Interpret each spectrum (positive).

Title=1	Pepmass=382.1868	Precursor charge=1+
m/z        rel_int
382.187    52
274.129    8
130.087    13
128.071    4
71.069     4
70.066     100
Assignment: Likely formula C19H27NO7 ([M+H]+, ion C19H28NO7+). Estimated probability 0.87. It comes off at 8.1 min.
Candidates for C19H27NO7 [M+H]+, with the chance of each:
  0.14 O=C(CC1CCCN1)OCC1OC(OCc2ccccc2)C(O)C(O)C1O (in silico)
  0.86 something else
Annotated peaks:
  382.187: C19H28NO7+ precursor
  274.129: C12H20NO6+ loss of C7H8O
  130.087: C6H12NO2+
  128.071: C6H10NO2+
  70.066: C4H8N+

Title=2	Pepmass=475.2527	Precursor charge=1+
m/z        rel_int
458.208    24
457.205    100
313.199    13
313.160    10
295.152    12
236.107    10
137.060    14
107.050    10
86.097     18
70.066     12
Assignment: Fragments with one fitting formula: 107.050 C7H7O+, 86.097 C5H12N+, 70.066 C4H8N+. Possible markers: 86.097 (leucine or isoleucine immonium). No confident formula. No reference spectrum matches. It comes off at 8.1 min.

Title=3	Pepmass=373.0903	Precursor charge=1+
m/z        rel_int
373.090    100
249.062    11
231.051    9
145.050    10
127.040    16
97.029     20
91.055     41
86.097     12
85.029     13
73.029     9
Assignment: Fragments with one fitting formula: 145.050 C6H9O4+, 127.040 C6H7O3+, 97.029 C5H5O2+, 91.055 C7H7+, 86.097 C5H12N+, 85.029 C4H5O2+, 73.029 C3H5O2+. Possible markers: 91.055 (benzyl or tropylium), 86.097 (leucine or isoleucine immonium). No confident formula. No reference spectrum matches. It comes off at 8.3 min.

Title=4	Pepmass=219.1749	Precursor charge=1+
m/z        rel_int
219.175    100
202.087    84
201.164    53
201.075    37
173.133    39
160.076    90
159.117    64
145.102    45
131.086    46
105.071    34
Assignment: Ion formula C15H23O+; adduct and structure open. Estimated probability 1.00. It comes off at 8.2 min.
Annotated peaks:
  219.175: C15H23O+ precursor
  201.164: C15H21+ loss of H2O
  173.133: C13H17+ loss of C2H6O
  159.117: C12H15+ loss of C3H8O
  145.102: C11H13+ loss of C4H10O
  131.086: C10H11+ loss of C5H12O
  105.071: C8H9+ loss of C7H14O

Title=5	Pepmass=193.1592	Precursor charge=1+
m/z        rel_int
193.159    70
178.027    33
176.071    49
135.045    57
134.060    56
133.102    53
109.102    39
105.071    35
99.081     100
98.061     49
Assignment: Fragments with one fitting formula: 133.102 C10H13+, 109.102 C8H13+, 105.071 C8H9+, 99.081 C6H11O+. No confident formula. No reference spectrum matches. It comes off at 8.1 min.

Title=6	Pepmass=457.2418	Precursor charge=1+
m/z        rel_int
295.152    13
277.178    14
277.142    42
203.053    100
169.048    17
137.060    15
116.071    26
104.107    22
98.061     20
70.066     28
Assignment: Fragments with one fitting formula: 116.071 C5H10NO2+, 104.107 C5H14NO+, 98.061 C5H8NO+, 70.066 C4H8N+. Possible markers: 104.107 (choline), 70.066 (proline immonium). No confident formula. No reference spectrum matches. It comes off at 8.2 min.

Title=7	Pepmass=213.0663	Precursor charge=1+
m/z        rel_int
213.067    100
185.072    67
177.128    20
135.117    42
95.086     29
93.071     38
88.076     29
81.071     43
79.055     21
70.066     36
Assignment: Ion formula probably C12H9N2O2+. A better scan would help confirm this. It comes off at 8.3 min.

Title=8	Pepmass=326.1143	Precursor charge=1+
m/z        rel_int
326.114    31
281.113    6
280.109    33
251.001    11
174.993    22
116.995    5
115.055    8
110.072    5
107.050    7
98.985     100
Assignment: Mass differences fit CH2O2 to 280.109. Fragments with one fitting formula: 115.055 C9H7+, 107.050 C7H7O+. No confident formula. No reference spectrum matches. It comes off at 8.3 min.

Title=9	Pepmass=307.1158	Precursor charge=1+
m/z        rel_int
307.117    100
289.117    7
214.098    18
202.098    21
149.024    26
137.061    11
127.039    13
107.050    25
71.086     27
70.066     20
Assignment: Fragments with one fitting formula: 137.061 C8H9O2+, 127.039 C6H7O3+, 107.050 C7H7O+, 70.066 C4H8N+. Possible markers: 70.066 (proline immonium). No confident formula. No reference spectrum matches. It comes off at 8.3 min.

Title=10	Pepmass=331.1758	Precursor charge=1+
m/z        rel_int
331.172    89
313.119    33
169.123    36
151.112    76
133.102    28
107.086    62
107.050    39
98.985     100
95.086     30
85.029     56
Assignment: Mass differences fit C6H10O5 to 169.123, C6H12O6 to 151.112. Fragments with one fitting formula: 169.123 C10H17O2+, 151.112 C10H15O+, 133.102 C10H13+, 107.086 C8H11+, 107.050 C7H7O+, 95.086 C7H11+, 85.029 C4H5O2+. No confident formula. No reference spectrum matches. It comes off at 8.2 min.

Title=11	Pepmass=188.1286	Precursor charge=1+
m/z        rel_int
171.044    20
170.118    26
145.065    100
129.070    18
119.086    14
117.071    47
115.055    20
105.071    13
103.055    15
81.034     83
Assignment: Ion formula C9H18NO3+; adduct and structure open. It comes off at 8.1 min.

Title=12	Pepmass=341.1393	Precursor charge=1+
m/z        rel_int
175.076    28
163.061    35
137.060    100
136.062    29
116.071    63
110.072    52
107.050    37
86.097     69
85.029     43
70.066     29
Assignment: Fragments with one fitting formula: 163.061 C6H11O5+, 136.062 C5H6N5+, 116.071 C5H10NO2+, 110.072 C5H8N3+, 107.050 C7H7O+, 86.097 C5H12N+, 85.029 C4H5O2+, 70.066 C4H8N+. Possible markers: 163.061 (hexose oxonium), 136.062 (protonated adenine), 110.072 (histidine immonium). No confident formula. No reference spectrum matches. It comes off at 8.2 min.

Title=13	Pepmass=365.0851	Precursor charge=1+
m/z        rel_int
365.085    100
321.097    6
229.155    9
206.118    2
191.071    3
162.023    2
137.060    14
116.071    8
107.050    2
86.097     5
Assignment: Mass differences fit CO2 to 321.097. Fragments with one fitting formula: 137.060 C8H9O2+, 116.071 C5H10NO2+, 107.050 C7H7O+, 86.097 C5H12N+. Possible markers: 86.097 (leucine or isoleucine immonium). No confident formula. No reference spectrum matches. It comes off at 8.2 min.

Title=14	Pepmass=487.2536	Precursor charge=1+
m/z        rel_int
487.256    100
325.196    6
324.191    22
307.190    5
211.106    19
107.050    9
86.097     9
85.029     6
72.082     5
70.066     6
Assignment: Likely formula C23H36N4O6 ([M+Na]+, ion C23H36N4NaO6+). Class: Polypeptides. Estimated probability 0.86. It comes off at 8.2 min.
Annotated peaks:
  487.256: C23H36N4NaO6+ precursor
  324.191: C14H27N3NaO4+ loss of C9H9NO2
  307.190: C16H28NaO4+ loss of C7H8N4O2
  211.106: C8H16N2NaO3+
  107.050: C7H7O+
  86.097: C5H12N+
  85.029: C4H5O2+
  72.082: C4H10N+
  70.066: C4H8N+

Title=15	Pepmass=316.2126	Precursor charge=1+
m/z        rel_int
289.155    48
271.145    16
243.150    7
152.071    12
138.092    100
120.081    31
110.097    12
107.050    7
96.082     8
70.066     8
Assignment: Ion formula probably C16H30NO5+. Another ion of the same compound would help confirm this. Estimated probability 0.65. It comes off at 8.2 min.
Annotated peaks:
  152.071: C8H10NO2+ loss of C8H20O3
  138.092: C8H12NO+ loss of C8H18O4
  120.081: C8H10N+ loss of C8H20O5
  110.097: C7H12N+
  107.050: C7H7O+
  96.082: C6H10N+
  70.066: C4H8N+

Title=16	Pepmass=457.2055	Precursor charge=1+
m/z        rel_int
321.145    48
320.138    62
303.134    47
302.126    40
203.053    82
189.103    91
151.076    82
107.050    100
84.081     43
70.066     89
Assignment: Fragments with one fitting formula: 107.050 C7H7O+, 84.081 C5H10N+. Possible markers: 84.081 (lysine or pipecolate immonium). No confident formula. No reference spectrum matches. It comes off at 8.3 min.

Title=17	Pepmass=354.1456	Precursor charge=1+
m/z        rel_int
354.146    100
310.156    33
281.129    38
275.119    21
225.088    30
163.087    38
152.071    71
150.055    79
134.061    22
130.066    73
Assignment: Likely formula C19H19N3O4 ([M+H]+, ion C19H20N3O4+). Estimated probability 0.86. It comes off at 8.1 min.
Candidates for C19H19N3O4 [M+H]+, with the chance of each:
  0.46 Cc1ncc(CO)c(C2NC(C(=O)O)Cc3c2[nH]c2ccccc32)c1O
  0.09 Cc1ncc(CO)c(C=NC(Cc2c[nH]c3ccccc23)C(=O)O)c1O
  0.03 O=C(O)C1=CC(=CC=NC(Cc2c[nH]c3ccccc23)C(=O)O)CCN1
  0.42 something else
Annotated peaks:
  354.146: C19H20N3O4+ precursor
  310.156: C18H20N3O2+ loss of CO2
  281.129: C17H17N2O2+ loss of C2H3NO2
  275.119: C18H15N2O+ loss of CH5NO3
  225.088: C10H13N2O4+ loss of C9H7N
  163.087: C9H11N2O+ loss of C10H9NO3
  152.071: C8H10NO2+
  150.055: C8H8NO2+
  134.061: C8H8NO+
  130.066: C9H8N+

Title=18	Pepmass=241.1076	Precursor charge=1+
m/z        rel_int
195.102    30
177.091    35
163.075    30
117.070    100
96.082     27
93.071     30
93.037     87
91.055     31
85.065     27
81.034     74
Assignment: Mass differences fit CH2O2 to 195.102, CH2O2 + H2O to 177.091. Fragments with one fitting formula: 117.070 C9H9+, 96.082 C6H10N+, 93.071 C7H9+, 91.055 C7H7+, 85.065 C5H9O+, 81.034 C5H5O+. Possible markers: 91.055 (benzyl or tropylium). No confident formula. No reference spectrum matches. It comes off at 8.1 min.

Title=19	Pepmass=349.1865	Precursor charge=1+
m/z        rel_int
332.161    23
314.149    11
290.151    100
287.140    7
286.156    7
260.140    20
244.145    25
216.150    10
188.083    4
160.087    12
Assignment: Ion formula probably C16H29O8+. Another ion of the same compound would help confirm this. Much of the strong signal is not assigned to this ion. It comes off at 8.2 min.

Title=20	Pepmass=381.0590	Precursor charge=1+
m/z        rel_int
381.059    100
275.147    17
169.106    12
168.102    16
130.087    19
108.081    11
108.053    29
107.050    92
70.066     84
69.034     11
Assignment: Fragments with one fitting formula: 130.087 C6H12NO2+, 108.081 C7H10N+, 107.050 C7H7O+, 70.066 C4H8N+. Possible markers: 70.066 (proline immonium). No confident formula. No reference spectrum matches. It comes off at 8.2 min.

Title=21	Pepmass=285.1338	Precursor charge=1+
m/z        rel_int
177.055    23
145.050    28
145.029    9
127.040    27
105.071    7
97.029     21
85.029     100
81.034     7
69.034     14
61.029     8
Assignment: Likely Phenylethyl 2-Glucoside, OCC1OC(OCCc2ccccc2)C(O)C(O)C1O or a close isomer (C14H20O6, [M+H]+). Class: Organooxygen compounds. Estimated probability 0.75. It comes off at 8.3 min.
Candidates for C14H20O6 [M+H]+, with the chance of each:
  0.75 Phenylethyl 2-Glucoside, OCC1OC(OCCc2ccccc2)C(O)C(O)C1O
  0.05 6-(hydroxymethyl)-4-(1-phenylethoxy)oxane-2,3,5-triol, CC(OC1C(O)C(O)OC(CO)C1O)c1ccccc1
  0.20 something else
Annotated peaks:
  145.050: C6H9O4+ loss of C8H12O2
  145.029: C9H5O2+ loss of C5H16O4
  127.040: C6H7O3+ loss of C8H14O3
  105.071: C8H9+ loss of C6H12O6
  97.029: C5H5O2+ loss of C9H16O4
  85.029: C4H5O2+
  81.034: C5H5O+
  69.034: C4H5O+
  61.029: C2H5O2+

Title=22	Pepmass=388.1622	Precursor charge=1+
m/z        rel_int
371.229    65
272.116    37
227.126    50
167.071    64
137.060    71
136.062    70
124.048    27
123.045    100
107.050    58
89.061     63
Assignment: Fragments with one fitting formula: 136.062 C5H6N5+, 123.045 C7H7O2+, 107.050 C7H7O+, 89.061 C4H9O2+. Possible markers: 136.062 (protonated adenine), 89.061 (polyethylene glycol unit). Formula candidates: C18H22N5O5+ 0.26. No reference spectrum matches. It comes off at 8.2 min.

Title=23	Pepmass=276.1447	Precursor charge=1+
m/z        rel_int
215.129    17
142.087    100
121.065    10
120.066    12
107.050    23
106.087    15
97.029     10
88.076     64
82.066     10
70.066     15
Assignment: Ion formula probably C12H22NO6+. Estimated probability 0.77. It comes off at 8.3 min.
Annotated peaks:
  215.129: C11H19O4+ loss of CH3NO2
  142.087: C7H12NO2+ loss of C5H10O4
  121.065: C8H9O+ loss of C4H13NO5
  120.066: C4H10NO3+ loss of C8H12O3
  107.050: C7H7O+ loss of C5H15NO5
  106.087: C4H12NO2+ loss of C8H10O4
  97.029: C5H5O2+ loss of C7H17NO4
  88.076: C4H10NO+ loss of C8H12O5
  82.066: C5H8N+ loss of C7H14O6
  70.066: C4H8N+

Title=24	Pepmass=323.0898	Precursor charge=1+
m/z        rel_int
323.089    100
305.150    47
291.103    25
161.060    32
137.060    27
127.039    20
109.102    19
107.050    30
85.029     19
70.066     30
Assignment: Fragments with one fitting formula: 127.039 C6H7O3+, 109.102 C8H13+, 107.050 C7H7O+, 85.029 C4H5O2+. No confident formula. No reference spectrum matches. It comes off at 8.3 min.

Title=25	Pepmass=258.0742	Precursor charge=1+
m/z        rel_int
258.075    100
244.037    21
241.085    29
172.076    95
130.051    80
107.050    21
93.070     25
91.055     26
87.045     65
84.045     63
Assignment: Fragments with one fitting formula: 130.051 C5H8NO3+, 107.050 C7H7O+, 93.070 C7H9+, 91.055 C7H7+, 87.045 C4H7O2+, 84.045 C4H6NO+. Possible markers: 91.055 (benzyl or tropylium), 84.045 (glutamate or glutamine fragment). No confident formula. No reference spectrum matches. It comes off at 8.2 min.

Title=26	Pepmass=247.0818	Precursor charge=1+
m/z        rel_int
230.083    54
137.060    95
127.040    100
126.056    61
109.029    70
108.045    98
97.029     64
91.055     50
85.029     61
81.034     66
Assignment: Mass differences fit C6H10O5 to 85.029. Fragments with one fitting formula: 127.040 C6H7O3+, 126.056 C6H8NO2+, 109.029 C6H5O2+, 108.045 C6H6NO+, 97.029 C5H5O2+, 85.029 C4H5O2+, 81.034 C5H5O+. No confident formula. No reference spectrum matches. It comes off at 8.2 min.

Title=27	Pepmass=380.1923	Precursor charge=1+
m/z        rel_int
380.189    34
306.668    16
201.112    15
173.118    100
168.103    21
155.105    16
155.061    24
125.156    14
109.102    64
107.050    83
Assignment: Ion formula probably C16H30NO9+. A better scan would help confirm this. Estimated probability 0.77. It comes off at 8.3 min.
Annotated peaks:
  380.189: C16H30NO9+ precursor
  173.118: C9H17O3+
  168.103: C9H14NO2+
  109.102: C8H13+
  107.050: C7H7O+

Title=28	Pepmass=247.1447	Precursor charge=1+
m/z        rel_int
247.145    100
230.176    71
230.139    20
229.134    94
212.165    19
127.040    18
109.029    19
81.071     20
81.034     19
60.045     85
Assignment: Ion formula C14H19N2O2+; adduct and structure open. A better scan would help confirm this. Estimated probability 0.97. It comes off at 8.2 min.
Annotated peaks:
  247.145: C14H19N2O2+ precursor
  229.134: C14H17N2O+ loss of H2O
  109.029: C6H5O2+ loss of C8H14N2
  81.071: C6H9+ loss of C8H10N2O2
  81.034: C5H5O+ loss of C9H14N2O
  60.045: C2H6NO+ loss of C12H13NO

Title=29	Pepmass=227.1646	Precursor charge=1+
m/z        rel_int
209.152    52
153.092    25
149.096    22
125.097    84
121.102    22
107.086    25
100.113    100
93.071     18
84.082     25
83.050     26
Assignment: Fragments with one fitting formula: 125.097 C8H13O+, 121.102 C9H13+, 107.086 C8H11+, 93.071 C7H9+, 83.050 C5H7O+. No confident formula. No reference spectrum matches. It comes off at 8.3 min.

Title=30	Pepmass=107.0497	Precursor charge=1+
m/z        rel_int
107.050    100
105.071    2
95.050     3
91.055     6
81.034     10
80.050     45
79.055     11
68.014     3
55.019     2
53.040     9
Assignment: Ion formula C7H7O+; adduct and structure open. Possibly formed in the source. It comes off at 8.2 min.

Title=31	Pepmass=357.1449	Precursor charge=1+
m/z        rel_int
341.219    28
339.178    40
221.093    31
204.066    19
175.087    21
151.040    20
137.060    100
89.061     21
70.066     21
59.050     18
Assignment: [M+H]+ of C19H20N2O5; best candidate, uncertain: COc1cc(CNC(Cc2c[nH]c3ccc(O)cc23)C(=O)O)ccc1O. Estimated probability 0.65. It comes off at 8.2 min.
Candidates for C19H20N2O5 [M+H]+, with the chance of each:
  0.65 COc1cc(CNC(Cc2c[nH]c3ccc(O)cc23)C(=O)O)ccc1O
  0.35 something else
Annotated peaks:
  221.093: C11H13N2O3+ loss of C8H8O2
  204.066: C11H10NO3+ loss of C8H11NO2
  175.087: C10H11N2O+ loss of C9H10O4
  151.040: C8H7O3+
  137.060: C8H9O2+
  70.066: C4H8N+
  59.050: C3H7O+

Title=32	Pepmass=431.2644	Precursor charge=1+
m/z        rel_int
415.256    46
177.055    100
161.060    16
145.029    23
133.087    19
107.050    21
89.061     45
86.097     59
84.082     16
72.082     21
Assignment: Fragments with one fitting formula: 133.087 C6H13O3+, 107.050 C7H7O+, 89.061 C4H9O2+, 86.097 C5H12N+, 84.082 C5H10N+. Possible markers: 133.087 (polyethylene glycol unit), 89.061 (polyethylene glycol unit), 86.097 (leucine or isoleucine immonium). No confident formula. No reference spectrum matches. It comes off at 8.2 min.

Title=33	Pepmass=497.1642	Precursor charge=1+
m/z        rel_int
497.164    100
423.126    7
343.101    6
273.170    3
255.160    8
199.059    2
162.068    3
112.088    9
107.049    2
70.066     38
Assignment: Fragments with one fitting formula: 112.088 C5H10N3+, 107.049 C7H7O+. No confident formula. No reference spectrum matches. It comes off at 8.2 min.

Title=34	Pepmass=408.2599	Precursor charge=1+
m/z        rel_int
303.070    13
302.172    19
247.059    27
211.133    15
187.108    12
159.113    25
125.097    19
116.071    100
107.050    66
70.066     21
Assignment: Ion formula probably C19H38NO8+. This spectrum alone may not be enough to confirm it. Estimated probability 0.67. It comes off at 8.3 min.
Annotated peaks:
  211.133: C12H19O3+ loss of C7H19NO5
  125.097: C8H13O+
  107.050: C7H7O+

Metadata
Organism or sample type: Cyrtopodium glutiniferum
Instrument: Q Exactive Plus
Study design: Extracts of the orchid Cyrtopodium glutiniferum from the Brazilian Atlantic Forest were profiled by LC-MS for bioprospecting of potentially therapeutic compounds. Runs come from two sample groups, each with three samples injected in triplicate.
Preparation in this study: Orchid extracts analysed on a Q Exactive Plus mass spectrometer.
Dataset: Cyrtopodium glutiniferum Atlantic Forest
